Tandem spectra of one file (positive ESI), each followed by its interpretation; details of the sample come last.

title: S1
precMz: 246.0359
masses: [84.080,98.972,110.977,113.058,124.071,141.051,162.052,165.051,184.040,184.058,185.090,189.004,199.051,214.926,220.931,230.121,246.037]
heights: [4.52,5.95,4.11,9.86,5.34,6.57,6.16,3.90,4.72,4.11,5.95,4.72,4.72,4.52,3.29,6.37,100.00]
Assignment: Tentative composition C10H9NNaO5+. Another ion of the same compound would help confirm this. Elutes at 34 s.

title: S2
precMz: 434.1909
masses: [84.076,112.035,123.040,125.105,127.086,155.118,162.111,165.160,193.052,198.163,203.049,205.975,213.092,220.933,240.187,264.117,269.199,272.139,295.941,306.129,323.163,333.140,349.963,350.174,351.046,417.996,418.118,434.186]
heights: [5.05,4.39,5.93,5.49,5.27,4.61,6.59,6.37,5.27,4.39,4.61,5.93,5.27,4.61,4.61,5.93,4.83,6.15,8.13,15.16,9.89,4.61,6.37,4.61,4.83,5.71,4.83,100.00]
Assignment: Tentative composition C25H28N3O2S+. A better scan would help confirm this. Elutes at 42 s.

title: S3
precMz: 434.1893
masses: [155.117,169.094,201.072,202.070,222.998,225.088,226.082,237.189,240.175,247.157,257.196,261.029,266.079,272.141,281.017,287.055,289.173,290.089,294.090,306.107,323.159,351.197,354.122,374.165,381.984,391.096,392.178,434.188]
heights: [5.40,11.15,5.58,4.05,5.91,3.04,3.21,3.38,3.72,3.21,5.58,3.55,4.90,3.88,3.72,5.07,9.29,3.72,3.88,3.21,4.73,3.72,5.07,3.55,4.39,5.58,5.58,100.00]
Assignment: Tentative composition C25H28N3O2S+. A better scan would help confirm this. Elutes at 43 s.

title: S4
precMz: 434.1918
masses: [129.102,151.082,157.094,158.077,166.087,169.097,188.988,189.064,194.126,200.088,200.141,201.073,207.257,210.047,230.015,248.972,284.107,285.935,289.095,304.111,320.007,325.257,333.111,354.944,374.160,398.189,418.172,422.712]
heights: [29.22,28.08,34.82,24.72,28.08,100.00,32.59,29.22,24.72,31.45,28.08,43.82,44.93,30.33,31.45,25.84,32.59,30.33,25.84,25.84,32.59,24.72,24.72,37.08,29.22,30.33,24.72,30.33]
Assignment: By mass alone: 166.087 C9H12NO2+, 129.102 C6H13N2O+. Elutes at 44 s.

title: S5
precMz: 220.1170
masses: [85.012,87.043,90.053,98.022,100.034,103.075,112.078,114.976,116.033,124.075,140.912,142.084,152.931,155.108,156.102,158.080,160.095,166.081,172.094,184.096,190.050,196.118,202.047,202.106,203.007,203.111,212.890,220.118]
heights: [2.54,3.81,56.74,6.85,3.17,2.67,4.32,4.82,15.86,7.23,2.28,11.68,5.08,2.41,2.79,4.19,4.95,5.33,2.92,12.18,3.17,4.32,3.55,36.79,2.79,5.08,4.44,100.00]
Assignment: The ion is C9H18NO5+. A better scan would help confirm this. Elutes at 47 s.

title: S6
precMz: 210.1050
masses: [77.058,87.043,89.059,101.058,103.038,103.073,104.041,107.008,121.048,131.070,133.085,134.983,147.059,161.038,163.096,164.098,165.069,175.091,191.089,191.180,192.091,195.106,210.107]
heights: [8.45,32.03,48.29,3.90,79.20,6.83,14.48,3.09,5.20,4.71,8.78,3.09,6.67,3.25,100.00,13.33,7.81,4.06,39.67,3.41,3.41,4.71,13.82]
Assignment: No annotation. Elutes at 48 s.

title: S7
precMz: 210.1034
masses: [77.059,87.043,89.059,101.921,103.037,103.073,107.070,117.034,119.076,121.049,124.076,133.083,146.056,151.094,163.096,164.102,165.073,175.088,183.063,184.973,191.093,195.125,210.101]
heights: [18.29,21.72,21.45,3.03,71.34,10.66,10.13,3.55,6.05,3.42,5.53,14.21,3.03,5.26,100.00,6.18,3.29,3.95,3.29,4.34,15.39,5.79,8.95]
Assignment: Unknown. Elutes at 49 s.

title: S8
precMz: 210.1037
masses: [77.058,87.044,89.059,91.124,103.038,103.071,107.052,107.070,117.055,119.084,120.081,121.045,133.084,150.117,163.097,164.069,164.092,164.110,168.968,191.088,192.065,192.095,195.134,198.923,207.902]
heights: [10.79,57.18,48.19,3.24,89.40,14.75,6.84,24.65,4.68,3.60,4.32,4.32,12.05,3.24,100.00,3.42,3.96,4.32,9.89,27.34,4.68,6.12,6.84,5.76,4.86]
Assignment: Not annotated. Elutes at 49 s.

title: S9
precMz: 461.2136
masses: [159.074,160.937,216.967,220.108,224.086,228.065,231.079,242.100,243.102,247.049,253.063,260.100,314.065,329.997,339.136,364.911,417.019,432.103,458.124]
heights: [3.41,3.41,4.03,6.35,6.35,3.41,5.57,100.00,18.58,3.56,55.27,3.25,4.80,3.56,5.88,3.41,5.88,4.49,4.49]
ann: [null,null,null,null,null,null,null,"C9H17NNaO5+",null,null,null,null,null,null,"C10H24N2NaO9+",null,null,null,null]
Assignment: Tentative composition C18H34N2NaO10+. A better scan would help confirm this. Estimated probability 0.57. Elutes at 52 s.

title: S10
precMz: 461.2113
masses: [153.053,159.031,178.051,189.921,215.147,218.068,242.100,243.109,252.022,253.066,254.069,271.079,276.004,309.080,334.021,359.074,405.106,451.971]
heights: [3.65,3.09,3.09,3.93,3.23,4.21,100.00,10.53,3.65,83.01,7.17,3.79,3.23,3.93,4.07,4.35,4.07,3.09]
ann: [null,null,null,null,null,null,"C9H17NNaO5+",null,null,null,null,null,null,null,null,null,null,null]
Assignment: Tentative composition C18H34N2NaO10+. A better scan would help confirm this. Estimated probability 0.89. Elutes at 55 s.

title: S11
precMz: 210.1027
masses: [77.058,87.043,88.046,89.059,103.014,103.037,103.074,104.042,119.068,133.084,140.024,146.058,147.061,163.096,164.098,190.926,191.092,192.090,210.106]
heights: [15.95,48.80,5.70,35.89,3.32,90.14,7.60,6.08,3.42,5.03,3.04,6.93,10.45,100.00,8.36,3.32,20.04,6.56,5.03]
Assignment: No confident match or formula. Elutes at 59 s.

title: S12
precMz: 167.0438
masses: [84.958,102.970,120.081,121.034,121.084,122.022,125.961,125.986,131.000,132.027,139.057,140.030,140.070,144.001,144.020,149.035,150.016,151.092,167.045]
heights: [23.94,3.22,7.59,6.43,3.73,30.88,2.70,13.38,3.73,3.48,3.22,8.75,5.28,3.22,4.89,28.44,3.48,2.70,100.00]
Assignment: Mass differences fit NH3 to 150.016, CH3NO to 122.022. Elutes at 59 s.

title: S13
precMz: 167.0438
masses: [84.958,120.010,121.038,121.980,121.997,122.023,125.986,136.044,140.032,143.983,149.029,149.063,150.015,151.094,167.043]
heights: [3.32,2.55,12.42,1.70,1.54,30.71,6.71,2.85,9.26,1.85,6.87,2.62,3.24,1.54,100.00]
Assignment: Tentative composition C7H7N2O3+. This spectrum alone may not be enough to confirm it. Elutes at 60 s.

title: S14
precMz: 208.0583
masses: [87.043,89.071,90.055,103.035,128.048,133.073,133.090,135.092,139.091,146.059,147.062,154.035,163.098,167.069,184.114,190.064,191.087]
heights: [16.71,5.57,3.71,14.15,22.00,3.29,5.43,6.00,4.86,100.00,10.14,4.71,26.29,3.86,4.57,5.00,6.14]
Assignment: By mass alone: 89.071 C3H9N2O+, 87.043 C4H7O2+. Elutes at 61 s.

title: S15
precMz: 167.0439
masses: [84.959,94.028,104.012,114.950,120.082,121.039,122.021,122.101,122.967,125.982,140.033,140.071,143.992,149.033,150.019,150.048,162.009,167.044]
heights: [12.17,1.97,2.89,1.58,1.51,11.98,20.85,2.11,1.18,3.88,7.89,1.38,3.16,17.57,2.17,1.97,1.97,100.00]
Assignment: Mass differences fit H2O to 149.033, HCN to 140.033, CH3NO to 122.021, CH2O2 to 121.039. Elutes at 62 s.

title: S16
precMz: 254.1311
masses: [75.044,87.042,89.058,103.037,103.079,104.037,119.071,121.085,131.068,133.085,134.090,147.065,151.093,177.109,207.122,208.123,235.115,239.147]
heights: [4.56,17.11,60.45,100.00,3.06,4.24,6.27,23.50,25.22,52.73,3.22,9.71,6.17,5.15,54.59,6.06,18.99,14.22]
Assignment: Reads as magnesium adduct ion (MgC8H21N3O3Na+). Estimated probability 0.52. Elutes at 109 s.

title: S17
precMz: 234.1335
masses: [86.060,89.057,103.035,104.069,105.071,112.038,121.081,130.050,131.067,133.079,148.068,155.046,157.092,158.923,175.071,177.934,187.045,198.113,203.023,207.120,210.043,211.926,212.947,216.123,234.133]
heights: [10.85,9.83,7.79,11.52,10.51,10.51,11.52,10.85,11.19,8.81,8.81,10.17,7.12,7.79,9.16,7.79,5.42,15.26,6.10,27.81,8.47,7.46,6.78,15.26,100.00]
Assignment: The ion is C10H20NO5+. Elutes at 110 s.

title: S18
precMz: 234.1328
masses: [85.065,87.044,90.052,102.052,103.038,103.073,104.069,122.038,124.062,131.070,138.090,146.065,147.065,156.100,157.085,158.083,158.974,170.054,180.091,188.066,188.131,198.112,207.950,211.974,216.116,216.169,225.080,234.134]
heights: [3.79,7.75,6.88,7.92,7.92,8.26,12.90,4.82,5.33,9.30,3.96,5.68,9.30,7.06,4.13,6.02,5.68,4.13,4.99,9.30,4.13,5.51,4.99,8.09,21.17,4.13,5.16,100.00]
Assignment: Tentative composition C10H20NO5+. A better scan would help confirm this. Elutes at 111 s.

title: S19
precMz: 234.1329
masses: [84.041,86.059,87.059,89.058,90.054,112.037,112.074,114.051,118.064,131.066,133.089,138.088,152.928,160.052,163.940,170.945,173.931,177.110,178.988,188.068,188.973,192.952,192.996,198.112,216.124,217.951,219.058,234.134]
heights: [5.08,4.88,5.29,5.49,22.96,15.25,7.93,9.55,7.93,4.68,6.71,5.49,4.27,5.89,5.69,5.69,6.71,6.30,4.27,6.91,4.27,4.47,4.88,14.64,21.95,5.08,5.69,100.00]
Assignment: Tentative composition C10H20NO5+. Elutes at 112 s.

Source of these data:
Source: Homo sapiens
MS platform: maXis
Study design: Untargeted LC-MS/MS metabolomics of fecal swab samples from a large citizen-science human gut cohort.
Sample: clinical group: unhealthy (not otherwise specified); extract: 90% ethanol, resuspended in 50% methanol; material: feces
Data set: AmericanGut3K dataset
Repository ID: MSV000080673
